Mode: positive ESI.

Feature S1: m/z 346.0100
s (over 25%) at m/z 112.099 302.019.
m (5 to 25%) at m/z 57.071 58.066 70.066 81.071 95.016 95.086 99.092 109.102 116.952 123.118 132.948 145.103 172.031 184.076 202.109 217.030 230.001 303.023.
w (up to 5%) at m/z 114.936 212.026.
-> Reads as metal adduct ion. Confidence 0.58. Retention time: 4.9 min.

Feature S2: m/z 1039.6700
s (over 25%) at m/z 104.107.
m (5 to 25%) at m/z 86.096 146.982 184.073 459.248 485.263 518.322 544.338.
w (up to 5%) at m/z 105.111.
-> Probably LPC 18:2, C26H50NO7P, as [2M+H]+. This ion alone may not settle the call. Confidence 0.75. Retention time: 5.2 min.
Peak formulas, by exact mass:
518.322 = C26H49NO7P+
184.073 = C5H15NO4P+
104.107 = C5H14NO+
86.096 = C5H12N+

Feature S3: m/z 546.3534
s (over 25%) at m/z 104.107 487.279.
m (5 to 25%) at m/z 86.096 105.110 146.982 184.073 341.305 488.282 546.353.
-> Likely formula C26H54NO7P ([M+Na]+, ion C26H54NNaO7P+). Likely class: Glycerophospholipids. Confidence 0.98. Retention time: 5.5 min.
Peak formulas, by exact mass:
546.353 = C26H54NNaO7P+ precursor
487.279 = C23H45NaO7P+ (C3H9N lost)
341.305 = C21H41O3+
146.982 = C2H5NaO4P+
104.107 = C5H14NO+
86.096 = C5H12N+

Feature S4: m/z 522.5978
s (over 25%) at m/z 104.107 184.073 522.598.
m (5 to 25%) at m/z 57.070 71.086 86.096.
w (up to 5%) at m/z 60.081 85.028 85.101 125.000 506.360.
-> By mass alone: 104.107 C5H14NO+, 86.096 C5H12N+, 85.101 C6H13+, 71.086 C5H11+, 57.070 C4H9+. Commonly read as 104.107 (choline), though other structures fit. Retention time: 5.6 min.

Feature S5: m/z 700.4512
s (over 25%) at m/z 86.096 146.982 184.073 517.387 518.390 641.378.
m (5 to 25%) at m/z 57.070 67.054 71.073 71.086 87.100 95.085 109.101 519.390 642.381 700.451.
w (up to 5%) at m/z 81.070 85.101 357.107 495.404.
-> Tentatively the lipid PC 27:1;O (C35H68NO9P, [M+Na]+). Confidence 0.61. Retention time: 5.7 min.
Peak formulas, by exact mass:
700.451 = C35H68NNaO9P+ precursor
641.378 = C32H59NaO9P+ (C3H9N lost)
357.107 = C14H23NaO7P+
146.982 = C2H5NaO4P+
109.101 = C8H13+
95.085 = C7H11+
86.096 = C5H12N+
85.101 = C6H13+
81.070 = C6H9+
71.086 = C5H11+
67.054 = C5H7+
57.070 = C4H9+

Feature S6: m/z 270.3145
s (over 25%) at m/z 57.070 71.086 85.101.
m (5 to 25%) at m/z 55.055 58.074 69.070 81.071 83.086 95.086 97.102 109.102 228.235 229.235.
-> Candidate ion formulas, none certain: C18H40N+ (62% of fragment height). If C18H40N+: fragment formulas: 97.102 C7H13+, 85.101 C6H13+, 83.086 C6H11+, 71.086 C5H11+, 69.070 C5H9+, 57.070 C4H9+, 55.055 C4H7+. Retention time: 5.7 min.

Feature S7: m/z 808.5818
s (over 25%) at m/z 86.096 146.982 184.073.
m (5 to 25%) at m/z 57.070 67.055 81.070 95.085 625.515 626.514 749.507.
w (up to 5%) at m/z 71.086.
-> Ion formula probably C44H84NNaO8P+. Likely class: Glycerophospholipids. Confidence 0.77. Retention time: 5.8 min.
Peak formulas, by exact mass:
749.507 = C41H75NaO8P+ (C3H9N lost)
146.982 = C2H5NaO4P+
95.085 = C7H11+
86.096 = C5H12N+
81.070 = C6H9+
71.086 = C5H11+
67.055 = C5H7+
57.070 = C4H9+

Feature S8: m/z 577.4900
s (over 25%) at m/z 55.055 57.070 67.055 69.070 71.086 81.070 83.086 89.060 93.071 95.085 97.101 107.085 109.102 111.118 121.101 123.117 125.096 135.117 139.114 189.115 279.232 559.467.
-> By mass alone: 135.117 C10H15+, 123.117 C9H15+, 121.101 C9H13+, 107.085 C8H11+, 97.101 C7H13+, 95.085 C7H11+, 93.071 C7H9+, 89.060 C4H9O2+, 83.086 C6H11+, 81.070 C6H9+, 71.086 C5H11+, 69.070 C5H9+, 67.055 C5H7+, 57.070 C4H9+, 55.055 C4H7+. Commonly read as 89.060 (polyethylene glycol unit), though other structures fit. Retention time: 5.9 min.

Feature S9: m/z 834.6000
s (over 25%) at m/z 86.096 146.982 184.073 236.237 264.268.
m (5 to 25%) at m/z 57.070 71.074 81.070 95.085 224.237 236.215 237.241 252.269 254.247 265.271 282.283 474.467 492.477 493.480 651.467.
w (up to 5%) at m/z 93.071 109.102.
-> By mass alone: 95.085 C7H11+, 86.096 C5H12N+, 81.070 C6H9+, 57.070 C4H9+. Retention time: 5.9 min.

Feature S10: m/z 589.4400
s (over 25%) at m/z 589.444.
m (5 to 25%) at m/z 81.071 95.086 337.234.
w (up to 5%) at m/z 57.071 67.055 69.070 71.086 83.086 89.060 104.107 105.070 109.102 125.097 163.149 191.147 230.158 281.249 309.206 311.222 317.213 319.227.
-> Candidate ion formulas, none certain: C31H61N2O8+ (88% of fragment height). By mass alone: 163.149 C12H19+, 109.102 C8H13+, 105.070 C8H9+, 104.107 C5H14NO+, 95.086 C7H11+, 89.060 C4H9O2+, 83.086 C6H11+, 81.071 C6H9+, 71.086 C5H11+, 69.070 C5H9+, 67.055 C5H7+, 57.071 C4H9+. Retention time: 6.0 min.

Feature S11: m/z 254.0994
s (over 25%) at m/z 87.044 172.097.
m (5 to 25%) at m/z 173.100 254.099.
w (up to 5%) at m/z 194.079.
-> [M+Na]+ of C10H17NO5; best candidate, uncertain: 2-[acetyl(2-acetyloxyethyl)amino]ethyl acetate, CC(=O)OCCN(CCOC(C)=O)C(C)=O. Likely class: Carboxylic acids and derivatives. Confidence 0.64. Retention time: 6.0 min.
Peak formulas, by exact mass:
254.099 = C10H17NNaO5+ precursor
194.079 = C8H13NNaO3+ (C2H4O2 lost)
172.097 = C8H14NO3+ (C2H3NaO2 lost)
87.044 = C4H7O2+
Possible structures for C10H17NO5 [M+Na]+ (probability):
2-[acetyl(2-acetyloxyethyl)amino]ethyl acetate, CC(=O)OCCN(CCOC(C)=O)C(C)=O: 0.64
other: 0.36

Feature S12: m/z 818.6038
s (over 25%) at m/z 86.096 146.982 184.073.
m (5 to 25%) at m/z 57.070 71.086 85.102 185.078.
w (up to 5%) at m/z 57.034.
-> By mass alone: 86.096 C5H12N+, 85.102 C6H13+, 71.086 C5H11+, 57.070 C4H9+. Retention time: 6.0 min.

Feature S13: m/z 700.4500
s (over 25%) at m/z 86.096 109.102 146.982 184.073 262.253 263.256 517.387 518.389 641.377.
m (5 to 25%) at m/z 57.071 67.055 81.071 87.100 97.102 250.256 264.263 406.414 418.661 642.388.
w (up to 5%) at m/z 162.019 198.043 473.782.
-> Tentatively the lipid PC 27:1;O (C35H68NO9P, [M+Na]+). Confidence 0.59. Retention time: 6.0 min.
Peak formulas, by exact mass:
641.377 = C32H59NaO9P+ (C3H9N lost)
262.253 = C18H32N+
146.982 = C2H5NaO4P+
97.102 = C7H13+
86.096 = C5H12N+
81.071 = C6H9+
67.055 = C5H7+
57.071 = C4H9+

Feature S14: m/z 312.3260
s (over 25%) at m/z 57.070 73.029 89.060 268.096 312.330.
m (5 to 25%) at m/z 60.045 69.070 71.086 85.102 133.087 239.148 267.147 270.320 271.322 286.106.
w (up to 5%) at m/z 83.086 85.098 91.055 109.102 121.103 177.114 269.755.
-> By mass alone: 109.102 C8H13+, 91.055 C7H7+, 89.060 C4H9O2+, 85.102 C6H13+, 83.086 C6H11+, 73.029 C3H5O2+, 71.086 C5H11+, 69.070 C5H9+, 60.045 C2H6NO+, 57.070 C4H9+. Commonly read as 89.060 (polyethylene glycol unit), though other structures fit. Retention time: 6.0 min.

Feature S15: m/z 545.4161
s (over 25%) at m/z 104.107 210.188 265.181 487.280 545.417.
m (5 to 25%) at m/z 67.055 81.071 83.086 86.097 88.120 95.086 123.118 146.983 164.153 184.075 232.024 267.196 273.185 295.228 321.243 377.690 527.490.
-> By mass alone: 123.118 C9H15+, 104.107 C5H14NO+, 95.086 C7H11+, 86.097 C5H12N+, 83.086 C6H11+, 81.071 C6H9+, 67.055 C5H7+. Commonly read as 104.107 (choline), though other structures fit. Retention time: 6.1 min.

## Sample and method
Species: Homo sapiens
Mass spectrometer: Q Exactive
Preparation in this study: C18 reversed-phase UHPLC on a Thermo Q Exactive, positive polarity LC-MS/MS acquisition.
Method: C18 RP-UHPLC, positive mode, Q Exactive
Material: blood plasma
Project: ONR HumanStudy
Tags: Sleep
